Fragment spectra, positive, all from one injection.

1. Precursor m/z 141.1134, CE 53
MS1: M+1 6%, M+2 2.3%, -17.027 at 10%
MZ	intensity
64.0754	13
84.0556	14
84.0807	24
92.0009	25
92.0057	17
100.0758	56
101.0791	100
Composition C6H13N4+; not identified further. A better scan would help confirm this. Much of the strong signal is not assigned to this ion. It comes off at 8.2 min.

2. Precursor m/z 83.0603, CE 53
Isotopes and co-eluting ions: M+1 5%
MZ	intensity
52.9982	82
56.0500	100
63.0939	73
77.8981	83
C4H7N2+; most likely C4H6N2 as [M+H]+. No structure assigned. Much of the strong signal is not assigned to this ion. It comes off at 8.4 min.

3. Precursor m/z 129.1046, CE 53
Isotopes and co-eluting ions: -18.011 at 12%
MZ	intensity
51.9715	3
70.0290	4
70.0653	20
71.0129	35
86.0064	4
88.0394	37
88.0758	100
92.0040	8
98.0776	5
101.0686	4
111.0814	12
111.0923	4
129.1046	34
Formula: undetermined. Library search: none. It comes off at 8.7 min.

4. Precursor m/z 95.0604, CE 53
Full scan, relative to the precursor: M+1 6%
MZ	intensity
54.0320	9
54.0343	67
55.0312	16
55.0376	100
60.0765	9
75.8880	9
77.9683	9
Ion formula probably C5H7N2+. Much of the strong signal is not assigned to this ion. It comes off at 8.2 min.

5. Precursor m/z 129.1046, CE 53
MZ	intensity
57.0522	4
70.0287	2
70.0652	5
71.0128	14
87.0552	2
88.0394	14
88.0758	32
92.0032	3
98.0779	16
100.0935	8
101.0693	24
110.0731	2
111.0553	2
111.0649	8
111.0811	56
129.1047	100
Formula: undetermined. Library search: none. It comes off at 8.3 min.

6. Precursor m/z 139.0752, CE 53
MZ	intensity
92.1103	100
Ion formula probably C8H11O2+. Another ion of the same compound would help confirm this. Much of the strong signal is not assigned to this ion. The spectrum may be mixed. It comes off at 8.6 min.

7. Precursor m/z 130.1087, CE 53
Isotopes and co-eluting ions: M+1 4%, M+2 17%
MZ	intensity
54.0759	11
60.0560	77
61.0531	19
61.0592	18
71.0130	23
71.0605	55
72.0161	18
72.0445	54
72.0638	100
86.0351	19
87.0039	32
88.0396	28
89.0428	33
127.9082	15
Ion formula probably C4H12N5+. A better scan would help confirm this. Much of the strong signal is not assigned to this ion. It comes off at 8.2 min.

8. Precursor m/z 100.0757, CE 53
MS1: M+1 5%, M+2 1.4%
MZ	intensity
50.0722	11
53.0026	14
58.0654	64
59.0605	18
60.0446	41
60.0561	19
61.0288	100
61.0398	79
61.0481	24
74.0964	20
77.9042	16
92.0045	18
Ion formula probably C5H10NO+. Much of the strong signal is not assigned to this ion. It comes off at 8.5 min.

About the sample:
Instrument: Thermo Q Exactive Orbitrap
Study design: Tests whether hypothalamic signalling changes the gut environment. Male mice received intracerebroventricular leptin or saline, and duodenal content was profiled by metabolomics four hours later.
Run type: blank
Study: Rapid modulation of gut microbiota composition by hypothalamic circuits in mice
